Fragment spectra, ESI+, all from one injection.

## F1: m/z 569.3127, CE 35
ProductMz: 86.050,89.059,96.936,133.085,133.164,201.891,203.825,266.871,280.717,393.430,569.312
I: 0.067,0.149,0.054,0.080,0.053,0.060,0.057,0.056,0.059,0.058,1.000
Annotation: [M+Na]+ of C24H50O13, probably dodecaethylene glycol, OCCOCCOCCOCCOCCOCCOCCOCCOCCOCCOCCOCCO. The spectrum may be mixed. Eluted at 4.0 min.

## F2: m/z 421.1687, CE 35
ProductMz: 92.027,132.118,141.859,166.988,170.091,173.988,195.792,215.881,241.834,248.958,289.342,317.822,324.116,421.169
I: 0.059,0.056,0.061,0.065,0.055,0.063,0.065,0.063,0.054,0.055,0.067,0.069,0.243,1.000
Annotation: Tentative composition C17H26N4NaO7+. This ion alone may not settle the call. Eluted at 4.0 min.

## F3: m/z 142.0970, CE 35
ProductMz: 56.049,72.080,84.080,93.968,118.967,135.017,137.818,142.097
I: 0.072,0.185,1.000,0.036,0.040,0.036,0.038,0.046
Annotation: C6H12N3O+; most likely C6H11N3O as [M+H]+. No structure assigned. (p = 0.86) The spectrum may be mixed. Eluted at 3.9 min.
Candidates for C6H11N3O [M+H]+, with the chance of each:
4% 2-amino-4-propan-2-yl-1,4-dihydroimidazol-5-one, CC(C)C1N=C(N)NC1=O
3% 2-amino-4-propyl-1,4-dihydroimidazol-5-one, CCCC1N=C(N)NC1=O
3% 4-amino-5-ethyl-5-methyl-1H-imidazol-2-one, CCC1(C)NC(=O)N=C1N
3% 2-amino-4-ethyl-4-methyl-1H-imidazol-5-one, CCC1(C)N=C(N)NC1=O
87% none of these
Peak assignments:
142.097 C6H12N3O+ precursor
84.080 C5H10N+ (CH2N2O lost)
72.080 C4H10N+ (C2H2N2O lost)
56.049 C3H6N+ (C3H6N2O lost)

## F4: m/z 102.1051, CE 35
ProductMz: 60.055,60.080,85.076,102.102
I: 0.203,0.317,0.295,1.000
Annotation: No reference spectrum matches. No confident formula. The spectrum may be mixed. Eluted at 4.1 min.

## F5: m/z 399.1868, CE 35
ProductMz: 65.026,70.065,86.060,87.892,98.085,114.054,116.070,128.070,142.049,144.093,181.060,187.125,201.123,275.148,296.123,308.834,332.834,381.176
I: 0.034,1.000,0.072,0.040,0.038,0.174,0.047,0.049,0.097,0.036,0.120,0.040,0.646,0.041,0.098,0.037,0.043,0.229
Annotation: C17H27N4O7+; most likely C17H26N4O7 as [M+H]+. No structure assigned. Likely class: Polypeptides. This scan alone may not settle the call. (p = 0.77). Eluted at 3.9 min.
Peak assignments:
296.123 C13H18N3O5+ (C4H9NO2 lost)
201.123 C9H17N2O3+ (C8H10N2O4 lost)
181.060 C8H9N2O3+
142.049 C6H8NO3+
128.070 C6H10NO2+
116.070 C5H10NO2+
114.054 C5H8NO2+
86.060 C4H8NO+
70.065 C4H8N+

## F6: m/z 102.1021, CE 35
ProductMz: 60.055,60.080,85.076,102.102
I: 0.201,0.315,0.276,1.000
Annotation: [M+H]+ of C4H11N3; best candidate, uncertain: 2-propylguanidine, CCCN=C(N)N. Likely class: Organonitrogen compounds. (p = 0.53). Eluted at 4.0 min.
Candidates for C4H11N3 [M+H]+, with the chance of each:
53% 2-propylguanidine, CCCN=C(N)N
47% none of these
Peak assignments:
102.102 C4H12N3+ precursor
85.076 C4H9N2+ (NH3 lost)
60.080 C3H10N+ (CH2N2 lost)

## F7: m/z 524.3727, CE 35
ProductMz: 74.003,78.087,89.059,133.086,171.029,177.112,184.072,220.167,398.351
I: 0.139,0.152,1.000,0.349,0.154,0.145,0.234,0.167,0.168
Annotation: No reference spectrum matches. No confident formula. The spectrum may be mixed. Eluted at 3.8 min.

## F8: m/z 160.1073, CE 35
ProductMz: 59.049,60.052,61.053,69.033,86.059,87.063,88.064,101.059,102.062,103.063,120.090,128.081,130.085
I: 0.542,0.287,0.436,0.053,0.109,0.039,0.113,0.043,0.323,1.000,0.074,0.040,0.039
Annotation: C6H14N3O2+; most likely C6H13N3O2 as [M+H]+. No structure assigned. Eluted at 4.1 min.

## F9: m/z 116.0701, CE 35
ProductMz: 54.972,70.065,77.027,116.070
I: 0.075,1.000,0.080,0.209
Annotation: C5H10NO2+; most likely C5H9NO2 as [M+H]+. No structure assigned. Likely class: Carboxylic acids and derivatives. (p = 0.82). Eluted at 3.9 min.
Candidates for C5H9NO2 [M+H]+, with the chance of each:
36% Proline, O=C(O)C1CCCN1
4% Allylglycine, C=CCC(N)C(=O)O
60% none of these
Peak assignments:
116.070 C5H10NO2+ precursor
70.065 C4H8N+ (CH2O2 lost)

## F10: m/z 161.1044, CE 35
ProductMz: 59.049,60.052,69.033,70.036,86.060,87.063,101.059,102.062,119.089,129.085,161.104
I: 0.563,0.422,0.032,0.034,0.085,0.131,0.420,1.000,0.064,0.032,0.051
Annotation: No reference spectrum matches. No confident formula. The spectrum may be mixed. Eluted at 4.1 min.

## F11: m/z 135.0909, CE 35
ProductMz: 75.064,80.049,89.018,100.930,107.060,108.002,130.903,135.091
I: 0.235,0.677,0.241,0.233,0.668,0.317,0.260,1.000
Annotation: C8H11N2+; most likely C8H10N2 as [M+H]+. No structure assigned. This scan alone may not settle the call. (p = 0.79) The spectrum may be mixed. Eluted at 4.0 min.
Candidates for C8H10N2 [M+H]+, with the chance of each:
31% 6,7-Dihydro-5-methyl-5H-cyclopenta[b]pyrazine, CC1CCc2nccnc21
5% 1-ethyl-5-ethynyl-2-methylimidazole, C#Cc1cnc(C)n1CC
64% none of these
Peak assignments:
135.091 C8H11N2+ precursor
107.060 C6H7N2+ (C2H4 lost)
80.049 C5H6N+ (C3H5N lost)

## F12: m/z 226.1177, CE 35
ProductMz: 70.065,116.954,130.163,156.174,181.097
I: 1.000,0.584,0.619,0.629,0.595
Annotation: The ion is C10H16N3O3+. This scan alone may not settle the call. Much of the strong signal is not assigned to this ion. Eluted at 4.1 min.

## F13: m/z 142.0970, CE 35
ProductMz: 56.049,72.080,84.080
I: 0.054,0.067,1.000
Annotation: C6H12N3O+; most likely C6H11N3O as [M+H]+. No structure assigned. (p = 0.88) The spectrum may be mixed. Eluted at 3.8 min.
Candidates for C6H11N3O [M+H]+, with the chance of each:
4% 2-amino-4-propan-2-yl-1,4-dihydroimidazol-5-one, CC(C)C1N=C(N)NC1=O
3% 2-amino-4-propyl-1,4-dihydroimidazol-5-one, CCCC1N=C(N)NC1=O
3% 4-amino-5-ethyl-5-methyl-1H-imidazol-2-one, CCC1(C)NC(=O)N=C1N
3% 2-amino-4-ethyl-4-methyl-1H-imidazol-5-one, CCC1(C)N=C(N)NC1=O
87% none of these
Peak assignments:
84.080 C5H10N+ (CH2N2O lost)
72.080 C4H10N+ (C2H2N2O lost)
56.049 C3H6N+ (C3H6N2O lost)

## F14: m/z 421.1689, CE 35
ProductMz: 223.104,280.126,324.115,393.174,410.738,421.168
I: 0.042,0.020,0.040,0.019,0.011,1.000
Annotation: C17H26N4NaO7+; most likely C17H26N4O7 as [M+Na]+. No structure assigned. This ion alone may not settle the call. (p = 0.74). Eluted at 4.0 min.
Peak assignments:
421.168 C17H26N4NaO7+ precursor
324.115 C12H19N3NaO6+ (C5H7NO lost)
280.126 C11H19N3NaO4+ (C6H7NO3 lost)
223.104 C9H16N2NaO3+ (C8H10N2O4 lost)

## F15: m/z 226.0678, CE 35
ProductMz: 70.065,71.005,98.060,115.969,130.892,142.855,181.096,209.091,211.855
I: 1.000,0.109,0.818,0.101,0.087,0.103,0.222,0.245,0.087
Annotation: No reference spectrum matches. No confident formula. The spectrum may be mixed. Eluted at 4.0 min.

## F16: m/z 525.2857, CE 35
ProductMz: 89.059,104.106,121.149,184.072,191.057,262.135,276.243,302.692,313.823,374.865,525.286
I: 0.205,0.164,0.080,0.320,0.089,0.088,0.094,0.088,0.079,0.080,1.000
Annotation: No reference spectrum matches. No confident formula. The spectrum may be mixed. Eluted at 3.9 min.

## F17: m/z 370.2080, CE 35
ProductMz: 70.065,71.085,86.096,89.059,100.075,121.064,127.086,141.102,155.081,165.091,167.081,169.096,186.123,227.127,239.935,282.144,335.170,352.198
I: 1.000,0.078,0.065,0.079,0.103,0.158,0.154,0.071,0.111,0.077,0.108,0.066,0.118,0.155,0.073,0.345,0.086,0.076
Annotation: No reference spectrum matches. No confident formula. Eluted at 3.8 min.

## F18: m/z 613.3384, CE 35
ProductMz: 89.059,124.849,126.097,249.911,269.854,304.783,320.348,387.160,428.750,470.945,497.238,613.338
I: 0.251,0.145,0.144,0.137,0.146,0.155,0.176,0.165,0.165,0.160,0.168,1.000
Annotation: Tentative composition C26H54NaO14+. This scan alone may not settle the call. The spectrum may be mixed. Eluted at 4.0 min.

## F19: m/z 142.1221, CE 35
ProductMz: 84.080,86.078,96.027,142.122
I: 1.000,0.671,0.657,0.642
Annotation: The ion is C8H16NO+. May be an in-source fragment. Eluted at 4.1 min.

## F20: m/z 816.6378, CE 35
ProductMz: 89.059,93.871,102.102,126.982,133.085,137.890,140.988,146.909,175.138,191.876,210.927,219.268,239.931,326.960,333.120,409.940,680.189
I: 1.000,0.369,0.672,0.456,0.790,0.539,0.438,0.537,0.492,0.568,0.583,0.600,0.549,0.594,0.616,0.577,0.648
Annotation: Tentative composition C42H90NO13+. Much of the strong signal is not assigned to this ion. Eluted at 4.0 min.

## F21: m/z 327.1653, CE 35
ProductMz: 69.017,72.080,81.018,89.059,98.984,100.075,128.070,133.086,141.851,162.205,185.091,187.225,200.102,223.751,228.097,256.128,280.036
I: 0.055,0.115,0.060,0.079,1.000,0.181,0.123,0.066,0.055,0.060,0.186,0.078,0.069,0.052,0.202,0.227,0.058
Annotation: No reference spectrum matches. No confident formula. Eluted at 3.9 min.

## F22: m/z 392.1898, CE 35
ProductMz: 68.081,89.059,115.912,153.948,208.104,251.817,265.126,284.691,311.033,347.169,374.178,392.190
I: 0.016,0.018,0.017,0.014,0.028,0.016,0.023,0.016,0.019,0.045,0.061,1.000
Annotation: Tentative composition C16H27N5NaO5+. Eluted at 3.9 min.

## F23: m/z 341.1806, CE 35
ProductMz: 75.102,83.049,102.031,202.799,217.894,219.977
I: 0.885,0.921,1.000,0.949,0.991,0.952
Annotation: Tentative composition C15H25N4O5+. This ion alone may not settle the call. Much of the strong signal is not assigned to this ion. Eluted at 3.9 min.

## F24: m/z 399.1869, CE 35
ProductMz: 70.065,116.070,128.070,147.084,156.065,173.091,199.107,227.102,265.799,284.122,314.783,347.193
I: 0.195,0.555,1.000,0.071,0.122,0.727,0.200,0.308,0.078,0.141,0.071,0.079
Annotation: C17H27N4O7+; most likely C17H26N4O7 as [M+H]+. No structure assigned. Likely class: Polypeptides. (p = 0.83). Eluted at 4.0 min.
Peak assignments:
284.122 C12H18N3O5+ (C5H9NO2 lost)
227.102 C10H15N2O4+ (C7H12N2O3 lost)
199.107 C9H15N2O3+
173.091 C7H13N2O3+
156.065 C7H10NO3+
128.070 C6H10NO2+
116.070 C5H10NO2+
70.065 C4H8N+

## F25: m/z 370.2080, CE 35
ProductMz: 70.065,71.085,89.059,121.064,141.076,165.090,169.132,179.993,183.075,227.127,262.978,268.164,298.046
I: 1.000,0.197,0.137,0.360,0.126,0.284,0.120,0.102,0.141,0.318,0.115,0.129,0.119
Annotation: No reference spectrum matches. No confident formula. Eluted at 4.0 min.

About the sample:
Source: Homo sapiens
MS platform: Obitrap ID-X Tribrid
Clinical group: deceased body donor
Method: HILIC, positive ESI, metabolomics
Time: 2-10 days (fresh, pre-placement)
Decomposition stage: Fresh
Material: tibial bone
Dataset: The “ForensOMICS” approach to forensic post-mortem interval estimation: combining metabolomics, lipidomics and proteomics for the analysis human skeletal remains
